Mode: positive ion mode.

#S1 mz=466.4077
85.1007, 21 [C6H13+]
89.0591, 100
91.8640, 6
97.1009, 9 [C7H13+]
133.0850, 72
151.0961, 7 [C6H15O4+]
177.1104, 13
192.8793, 6
239.1468, 21 [C10H23O6+]
355.7901, 6
357.0646, 6
376.3986, 5
449.3831, 28
ID: [M+NH4]+ of C25H52O6; a weak lead is CCCCCCCCCCCCCCCOCCOCCOCCOCCOCCO or something close to it. Estimated probability 0.52. RT 345 s.
Candidates for C25H52O6 [M+NH4]+, with the chance of each: CCCCCCCCCCCCCCCOCCOCCOCCOCCOCCO 0.52 | not listed 0.48

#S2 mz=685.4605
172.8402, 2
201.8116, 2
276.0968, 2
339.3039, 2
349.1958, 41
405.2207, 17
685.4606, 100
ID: Formula candidates: C39H66NaO8+ (score 0.13, explains 82%). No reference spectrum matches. RT 353 s.

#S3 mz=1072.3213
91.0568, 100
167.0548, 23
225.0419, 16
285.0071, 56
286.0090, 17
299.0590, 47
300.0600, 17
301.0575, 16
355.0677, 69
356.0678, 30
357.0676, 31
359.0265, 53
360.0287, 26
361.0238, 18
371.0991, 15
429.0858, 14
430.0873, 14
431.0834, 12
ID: Reads as siloxane background ion. Estimated probability 0.95. RT 424 s.

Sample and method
Sample origin: Cucumis melo
MS platform: Q Exactive
Material: seed radicle
Treatment: water control
Study: Bacterized roots 3 (missing samples)
